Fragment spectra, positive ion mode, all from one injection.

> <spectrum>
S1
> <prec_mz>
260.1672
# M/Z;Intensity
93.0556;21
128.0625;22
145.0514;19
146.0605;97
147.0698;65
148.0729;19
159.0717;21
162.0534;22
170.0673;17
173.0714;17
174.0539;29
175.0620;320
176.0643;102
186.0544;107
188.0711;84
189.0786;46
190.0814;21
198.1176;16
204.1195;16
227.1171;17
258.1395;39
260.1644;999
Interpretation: Likely formula C16H21NO2 ([M+H]+, ion C16H22NO2+). Retention time: 282 s.
Peaks: 146.0605 C9H8NO+ (C7H14O lost); 162.0534 C9H8NO2+ (C7H14 lost); 174.0539 C10H8NO2+ (C6H14 lost); 188.0711 C11H10NO2+ (C5H12 lost); 260.1644 precursor
Candidates for C16H21NO2 [M+H]+, with the chance of each: 2-heptyl-3-hydroxy-4(1H)-Quinolone, CCCCCCCc1nc2ccccc2c(O)c1O: 0.37; none of these: 0.63

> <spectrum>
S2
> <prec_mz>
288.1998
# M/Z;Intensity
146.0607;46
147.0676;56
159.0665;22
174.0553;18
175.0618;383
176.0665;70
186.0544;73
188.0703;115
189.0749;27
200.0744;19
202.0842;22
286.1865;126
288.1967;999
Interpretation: Reads as magnesium adduct ion (MgC14H29N2ONa+). Retention time: 284 s.

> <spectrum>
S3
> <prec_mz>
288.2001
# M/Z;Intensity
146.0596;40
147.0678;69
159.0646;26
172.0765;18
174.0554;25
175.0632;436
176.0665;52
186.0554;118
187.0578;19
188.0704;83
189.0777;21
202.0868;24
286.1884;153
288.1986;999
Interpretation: Reads as magnesium adduct ion (MgC14H29N2ONa+). Retention time: 286 s.

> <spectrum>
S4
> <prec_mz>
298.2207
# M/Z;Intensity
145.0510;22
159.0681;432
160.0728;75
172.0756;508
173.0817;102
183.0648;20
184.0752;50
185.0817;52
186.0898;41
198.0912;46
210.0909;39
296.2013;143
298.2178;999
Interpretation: Tentatively CCCCCCCCC=CCc1cc(=O)c2ccccc2[nH]1 or a related isomer (C20H27NO, [M+H]+). Retention time: 286 s.
Peaks: 172.0756 C11H10NO+ (C9H18 lost); 184.0752 C12H10NO+ (C8H18 lost); 186.0898 C12H12NO+ (C8H16 lost); 198.0912 C13H12NO+ (C7H16 lost); 298.2178 precursor
Candidates for C20H27NO [M+H]+, with the chance of each: CCCCCCCCC=CCc1cc(=O)c2ccccc2[nH]1: 0.52; 2-[(E)-dec-1-enyl]-1-methylquinolin-4-one, CCCCCCCCC=Cc1cc(=O)c2ccccc2n1C: 0.06; 2-octyl-1-prop-1-enylquinolin-4-one, CC=Cn1c(CCCCCCCC)cc(=O)c2ccccc21: 0.04; none of these: 0.38

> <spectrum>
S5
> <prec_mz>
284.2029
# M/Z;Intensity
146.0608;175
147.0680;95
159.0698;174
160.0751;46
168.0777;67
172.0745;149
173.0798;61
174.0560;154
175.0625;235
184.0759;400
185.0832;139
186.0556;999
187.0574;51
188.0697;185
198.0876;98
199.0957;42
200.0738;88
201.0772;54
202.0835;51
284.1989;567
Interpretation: Reads as calcium adduct ion (CaC13H30N3O+). Retention time: 287 s.

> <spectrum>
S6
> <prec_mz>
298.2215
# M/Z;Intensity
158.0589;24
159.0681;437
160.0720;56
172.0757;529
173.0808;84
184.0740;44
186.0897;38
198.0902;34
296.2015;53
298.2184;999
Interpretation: Tentatively CCCCCCCCC=CCc1cc(=O)c2ccccc2[nH]1 or a related isomer (C20H27NO, [M+H]+). Class: Quinolines and derivatives. Retention time: 288 s.
Peaks: 158.0589 C10H8NO+ (C10H20 lost); 172.0757 C11H10NO+ (C9H18 lost); 184.0740 C12H10NO+ (C8H18 lost); 186.0897 C12H12NO+ (C8H16 lost); 198.0902 C13H12NO+ (C7H16 lost); 298.2184 precursor
Candidates for C20H27NO [M+H]+, with the chance of each: CCCCCCCCC=CCc1cc(=O)c2ccccc2[nH]1: 0.53; 2-[(E)-dec-1-enyl]-1-methylquinolin-4-one, CCCCCCCCC=Cc1cc(=O)c2ccccc2n1C: 0.06; 2-octyl-1-prop-1-enylquinolin-4-one, CC=Cn1c(CCCCCCCC)cc(=O)c2ccccc21: 0.04; none of these: 0.37

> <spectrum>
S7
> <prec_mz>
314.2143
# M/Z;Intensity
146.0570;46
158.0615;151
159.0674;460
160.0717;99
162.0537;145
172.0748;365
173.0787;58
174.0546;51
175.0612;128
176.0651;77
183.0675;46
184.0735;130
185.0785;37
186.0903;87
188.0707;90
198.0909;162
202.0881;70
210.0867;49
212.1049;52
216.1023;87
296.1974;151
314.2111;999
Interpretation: Likely formula C20H27NO2 ([M+H]+, ion C20H28NO2+). Retention time: 288 s.
Peaks: 158.0615 C10H8NO+ (C10H20O lost); 162.0537 C9H8NO2+ (C11H20 lost); 172.0748 C11H10NO+ (C9H18O lost); 174.0546 C10H8NO2+ (C10H20 lost); 184.0735 C12H10NO+ (C8H18O lost); 186.0903 C12H12NO+ (C8H16O lost); 188.0707 C11H10NO2+ (C9H18 lost); 198.0909 C13H12NO+ (C7H16O lost); 202.0881 C12H12NO2+ (C8H16 lost); 212.1049 C14H14NO+ (C6H14O lost); 216.1023 C13H14NO2+ (C7H14 lost); 296.1974 C20H26NO+ (H2O lost); 314.2111 precursor

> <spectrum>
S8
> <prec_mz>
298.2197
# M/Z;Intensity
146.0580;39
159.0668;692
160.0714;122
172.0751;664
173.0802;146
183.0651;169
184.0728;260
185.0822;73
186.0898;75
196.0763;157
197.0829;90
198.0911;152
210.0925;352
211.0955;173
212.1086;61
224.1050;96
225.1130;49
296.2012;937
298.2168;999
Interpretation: Ion formula probably C20H28NO+. This scan alone may not settle the call. Retention time: 291 s.

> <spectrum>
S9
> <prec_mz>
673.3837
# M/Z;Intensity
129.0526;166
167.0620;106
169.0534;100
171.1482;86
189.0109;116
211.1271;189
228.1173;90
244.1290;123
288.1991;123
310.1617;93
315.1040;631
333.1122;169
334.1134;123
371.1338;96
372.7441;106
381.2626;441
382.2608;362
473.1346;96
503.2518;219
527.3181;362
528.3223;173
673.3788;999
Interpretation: Tentatively Rha-Rha-C10-C10, CCCCCCCC(CC(=O)O)OC(=O)CC(CCCCCCC)OC1OC(C)C(O)C(O)C1OC1OC(C)C(O)C(O)C1O or a related isomer (C32H58O13, [M+Na]+). This scan alone may not settle the call. Retention time: 291 s.
Peaks: 129.0526 C4H10NaO3+; 371.1338 C15H24NaO9+; 527.3181 C26H48NaO9+ (C6H10O4 lost); 673.3788 precursor
Candidates for C32H58O13 [M+Na]+, with the chance of each: Rha-Rha-C10-C10, CCCCCCCC(CC(=O)O)OC(=O)CC(CCCCCCC)OC1OC(C)C(O)C(O)C1OC1OC(C)C(O)C(O)C1O: 0.61; CCCCCCCC(CC(=O)O)OC(=O)CC(CCCCCCC)OC1OC(C)C(O)C(OC2OC(C)C(O)C(O)C2O)C1O: 0.05; CCCCCCCC(CC(=O)O)OC(=O)CC(CCCCCCC)OC1(OC2OC(C)C(O)C(O)C2O)COC(C)C(O)C1O: 0.05; CCCCCC(C)C(CC(=O)O)OC(=O)CC(OC1OC(C)C(O)C(O)C1OC1OC(C)C(O)C(O)C1O)C(C)CCCCC: 0.04; none of these: 0.25

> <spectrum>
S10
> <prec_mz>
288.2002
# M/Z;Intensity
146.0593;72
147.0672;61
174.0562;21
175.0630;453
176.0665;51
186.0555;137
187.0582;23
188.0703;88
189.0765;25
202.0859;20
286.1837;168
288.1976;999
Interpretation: Reads as calcium adduct ion (CaC17H30N+). Retention time: 293 s.

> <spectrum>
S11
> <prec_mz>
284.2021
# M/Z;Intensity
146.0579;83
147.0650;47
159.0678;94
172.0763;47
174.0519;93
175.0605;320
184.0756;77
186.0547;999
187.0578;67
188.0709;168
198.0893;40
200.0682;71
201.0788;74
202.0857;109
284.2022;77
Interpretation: Reads as calcium adduct ion (CaC13H30N3O+). Retention time: 293 s.

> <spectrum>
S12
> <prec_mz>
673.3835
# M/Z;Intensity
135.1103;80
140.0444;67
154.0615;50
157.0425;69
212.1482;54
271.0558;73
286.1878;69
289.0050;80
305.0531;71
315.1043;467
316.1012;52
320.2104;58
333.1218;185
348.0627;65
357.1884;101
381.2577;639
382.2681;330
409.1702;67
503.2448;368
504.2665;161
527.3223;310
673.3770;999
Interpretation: Tentatively Rha-Rha-C10-C10, CCCCCCCC(CC(=O)O)OC(=O)CC(CCCCCCC)OC1OC(C)C(O)C(O)C1OC1OC(C)C(O)C(O)C1O or a related isomer (C32H58O13, [M+Na]+). Retention time: 293 s.
Peaks: 289.0050 C6H9O13+; 305.0531 C11H13O10+; 381.2577 C20H38NaO5+; 673.3770 precursor
Candidates for C32H58O13 [M+Na]+, with the chance of each: Rha-Rha-C10-C10, CCCCCCCC(CC(=O)O)OC(=O)CC(CCCCCCC)OC1OC(C)C(O)C(O)C1OC1OC(C)C(O)C(O)C1O: 0.60; CCCCCCCC(CC(=O)O)OC(=O)CC(CCCCCCC)OC1OC(C)C(O)C(OC2OC(C)C(O)C(O)C2O)C1O: 0.06; CCCCCCCC(CC(=O)O)OC(=O)CC(CCCCCCC)OC1(OC2OC(C)C(O)C(O)C2O)COC(C)C(O)C1O: 0.05; CCCCCC(C)C(CC(=O)O)OC(=O)CC(OC1OC(C)C(O)C(O)C1OC1OC(C)C(O)C(O)C1O)C(C)CCCCC: 0.04; none of these: 0.25

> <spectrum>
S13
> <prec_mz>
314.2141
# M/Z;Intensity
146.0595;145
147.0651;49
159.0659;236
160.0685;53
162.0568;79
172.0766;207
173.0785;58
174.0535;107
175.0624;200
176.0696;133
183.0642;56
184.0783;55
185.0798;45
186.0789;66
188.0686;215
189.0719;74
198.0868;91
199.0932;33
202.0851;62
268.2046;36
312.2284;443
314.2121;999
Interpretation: Ion formula probably C20H28NO2+. This scan alone may not settle the call. Retention time: 295 s.
Peaks: 146.0595 C9H8NO+ (C11H20O lost); 162.0568 C9H8NO2+ (C11H20 lost); 172.0766 C11H10NO+ (C9H18O lost); 174.0535 C10H8NO2+ (C10H20 lost); 176.0696 C10H10NO2+ (C10H18 lost); 188.0686 C11H10NO2+ (C9H18 lost); 202.0851 C12H12NO2+ (C8H16 lost); 268.2046 C19H26N+ (CH2O2 lost); 314.2121 precursor
Candidates for C20H27NO2 [M+H]+, with the chance of each: 1-methoxy-3-methyl-2-[(E)-non-2-enyl]quinolin-4-one, CCCCCCC=CCc1c(C)c(=O)c2ccccc2n1OC: 0.08; 1-hydroxy-2-[(Z)-undec-4-enyl]quinolin-4-one, CCCCCCC=CCCCc1cc(=O)c2ccccc2n1O: 0.05; 2-((Z)-undec-4'-enyl)-4-hydroxyquinoline N-oxide, CCCCCCC=CCCCc1cc(O)c2ccccc2[n+]1[O-]: 0.03; none of these: 0.84

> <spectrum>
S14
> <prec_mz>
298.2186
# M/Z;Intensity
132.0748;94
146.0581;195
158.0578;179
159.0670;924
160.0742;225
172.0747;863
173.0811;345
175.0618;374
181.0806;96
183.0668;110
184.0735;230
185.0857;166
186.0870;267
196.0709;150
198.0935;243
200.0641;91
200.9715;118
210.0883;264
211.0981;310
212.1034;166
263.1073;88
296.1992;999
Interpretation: Ion formula probably C20H28NO+. This scan alone may not settle the call. Retention time: 295 s.

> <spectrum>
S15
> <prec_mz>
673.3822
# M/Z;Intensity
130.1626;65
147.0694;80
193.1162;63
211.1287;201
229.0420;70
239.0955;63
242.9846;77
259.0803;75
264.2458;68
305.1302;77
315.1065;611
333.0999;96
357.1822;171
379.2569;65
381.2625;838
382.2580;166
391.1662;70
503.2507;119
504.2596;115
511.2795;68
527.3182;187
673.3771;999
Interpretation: Ion formula probably C32H58NaO13+. Retention time: 295 s.
Peaks: 211.1287 C10H20NaO3+; 511.2795 C23H43O12+ (C9H15NaO lost); 527.3182 C26H48NaO9+ (C6H10O4 lost); 673.3771 precursor
Candidates for C32H58O13 [M+Na]+, with the chance of each: Rha-Rha-C10-C10, CCCCCCCC(CC(=O)O)OC(=O)CC(CCCCCCC)OC1OC(C)C(O)C(O)C1OC1OC(C)C(O)C(O)C1O: 0.39; CCCCCCCC(CC(=O)O)OC(=O)CC(CCCCCCC)OC1(OC2OC(C)C(O)C(O)C2O)COC(C)C(O)C1O: 0.03; CCCCCCCC(CC(=O)O)OC(=O)CC(CCCCCCC)OC1OC(C)C(O)C(OC2OC(C)C(O)C(O)C2O)C1O: 0.03; none of these: 0.55

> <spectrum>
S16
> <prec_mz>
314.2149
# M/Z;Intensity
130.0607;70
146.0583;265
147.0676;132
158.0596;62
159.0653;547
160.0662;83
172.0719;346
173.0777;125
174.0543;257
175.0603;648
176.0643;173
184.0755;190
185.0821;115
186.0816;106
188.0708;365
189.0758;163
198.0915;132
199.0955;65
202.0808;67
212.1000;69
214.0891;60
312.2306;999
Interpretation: Ion formula probably C20H28NO2+. This scan alone may not settle the call. Retention time: 297 s.

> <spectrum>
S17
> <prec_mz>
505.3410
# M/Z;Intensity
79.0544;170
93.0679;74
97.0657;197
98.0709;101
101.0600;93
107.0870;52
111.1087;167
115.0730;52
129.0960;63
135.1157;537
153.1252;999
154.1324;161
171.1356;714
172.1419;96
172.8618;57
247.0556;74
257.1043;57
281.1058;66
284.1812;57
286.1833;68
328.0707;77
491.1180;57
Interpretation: Likely Rha-C10-C10, CCCCCCCC(CC(=O)O)OC(=O)CC(CCCCCCC)OC1OC(C)C(O)C(O)C1O or a close isomer (C26H48O9, [M+H]+). Much of the strong signal is not assigned to this ion. Retention time: 300 s.

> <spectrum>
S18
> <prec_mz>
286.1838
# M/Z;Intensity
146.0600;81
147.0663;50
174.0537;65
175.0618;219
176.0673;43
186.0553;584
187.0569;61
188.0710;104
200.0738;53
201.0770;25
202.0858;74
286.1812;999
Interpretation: Reads as calcium adduct ion (CaC15H29NNa+). Retention time: 301 s.

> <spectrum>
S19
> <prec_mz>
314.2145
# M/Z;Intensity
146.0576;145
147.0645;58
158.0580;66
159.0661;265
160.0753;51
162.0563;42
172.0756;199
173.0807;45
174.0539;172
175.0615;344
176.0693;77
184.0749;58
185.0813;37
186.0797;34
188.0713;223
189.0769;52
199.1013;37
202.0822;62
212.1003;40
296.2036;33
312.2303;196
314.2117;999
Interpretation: Likely formula C20H27NO2 ([M+H]+, ion C20H28NO2+). Class: Quinolines and derivatives. Retention time: 301 s.
Peaks: 160.0753 C10H10NO+ (C10H18O lost); 162.0563 C9H8NO2+ (C11H20 lost); 172.0756 C11H10NO+ (C9H18O lost); 174.0539 C10H8NO2+ (C10H20 lost); 176.0693 C10H10NO2+ (C10H18 lost); 184.0749 C12H10NO+ (C8H18O lost); 188.0713 C11H10NO2+ (C9H18 lost); 296.2036 C20H26NO+ (H2O lost); 314.2117 precursor
Candidates for C20H27NO2 [M+H]+, with the chance of each: 1-hydroxy-2-[(Z)-undec-4-enyl]quinolin-4-one, CCCCCCC=CCCCc1cc(=O)c2ccccc2n1O: 0.27; 1-methoxy-3-methyl-2-[(E)-non-2-enyl]quinolin-4-one, CCCCCCC=CCc1c(C)c(=O)c2ccccc2n1OC: 0.04; none of these: 0.69

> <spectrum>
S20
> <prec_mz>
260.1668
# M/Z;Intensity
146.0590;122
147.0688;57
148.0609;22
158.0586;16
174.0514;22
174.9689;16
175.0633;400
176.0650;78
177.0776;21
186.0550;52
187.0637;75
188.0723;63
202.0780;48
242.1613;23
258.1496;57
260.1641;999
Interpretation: Likely formula C16H21NO2 ([M+H]+, ion C16H22NO2+). Retention time: 301 s.
Peaks: 146.0590 C9H8NO+ (C7H14O lost); 158.0586 C10H8NO+ (C6H14O lost); 188.0723 C11H10NO2+ (C5H12 lost); 260.1641 precursor
Candidates for C16H21NO2 [M+H]+, with the chance of each: 2-heptyl-3-hydroxy-4(1H)-Quinolone, CCCCCCCc1nc2ccccc2c(O)c1O: 0.25; none of these: 0.75

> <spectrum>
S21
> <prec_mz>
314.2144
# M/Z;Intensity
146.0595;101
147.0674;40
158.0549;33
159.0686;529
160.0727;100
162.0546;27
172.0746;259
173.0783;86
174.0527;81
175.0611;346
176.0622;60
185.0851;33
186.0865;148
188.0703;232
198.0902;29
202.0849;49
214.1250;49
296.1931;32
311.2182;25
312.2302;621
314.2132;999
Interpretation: Ion formula probably C20H28NO2+. Retention time: 303 s.
Peaks: 146.0595 C9H8NO+ (C11H20O lost); 162.0546 C9H8NO2+ (C11H20 lost); 172.0746 C11H10NO+ (C9H18O lost); 188.0703 C11H10NO2+ (C9H18 lost); 198.0902 C13H12NO+ (C7H16O lost); 202.0849 C12H12NO2+ (C8H16 lost); 214.1250 C14H16NO+ (C6H12O lost); 314.2132 precursor
Candidates for C20H27NO2 [M+H]+, with the chance of each: 1-hydroxy-2-[(Z)-undec-4-enyl]quinolin-4-one, CCCCCCC=CCCCc1cc(=O)c2ccccc2n1O: 0.07; 1-methoxy-3-methyl-2-[(E)-non-2-enyl]quinolin-4-one, CCCCCCC=CCc1c(C)c(=O)c2ccccc2n1OC: 0.05; none of these: 0.88

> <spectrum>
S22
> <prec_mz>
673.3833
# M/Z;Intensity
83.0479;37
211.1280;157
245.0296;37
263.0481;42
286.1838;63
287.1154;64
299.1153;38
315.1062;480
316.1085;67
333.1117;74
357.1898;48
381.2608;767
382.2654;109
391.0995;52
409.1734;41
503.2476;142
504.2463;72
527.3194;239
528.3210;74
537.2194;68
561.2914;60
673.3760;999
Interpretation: Tentatively Rha-Rha-C10-C10, CCCCCCCC(CC(=O)O)OC(=O)CC(CCCCCCC)OC1OC(C)C(O)C(O)C1OC1OC(C)C(O)C(O)C1O or a related isomer (C32H58O13, [M+Na]+). Retention time: 303 s.
Peaks: 211.1280 C10H20NaO3+; 287.1154 C13H19O7+; 299.1153 C14H19O7+; 409.1734 C17H29O11+; 527.3194 C26H48NaO9+ (C6H10O4 lost); 673.3760 precursor
Candidates for C32H58O13 [M+Na]+, with the chance of each: Rha-Rha-C10-C10, CCCCCCCC(CC(=O)O)OC(=O)CC(CCCCCCC)OC1OC(C)C(O)C(O)C1OC1OC(C)C(O)C(O)C1O: 0.63; CCCCCCCC(CC(=O)O)OC(=O)CC(CCCCCCC)OC1OC(C)C(O)C(OC2OC(C)C(O)C(O)C2O)C1O: 0.06; CCCCCCCC(CC(=O)O)OC(=O)CC(CCCCCCC)OC1(OC2OC(C)C(O)C(O)C2O)COC(C)C(O)C1O: 0.05; CCCCCC(C)C(CC(=O)O)OC(=O)CC(OC1OC(C)C(O)C(O)C1OC1OC(C)C(O)C(O)C1O)C(C)CCCCC: 0.04; none of these: 0.22

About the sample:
Organism: Pseudomonas aeruginosa
MS platform: microTOF LC
Strain: PA14
Genotype: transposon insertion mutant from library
Extract: ethyl acetate/methanol
Title: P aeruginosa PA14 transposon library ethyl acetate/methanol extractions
Keywords: proteomics
MassIVE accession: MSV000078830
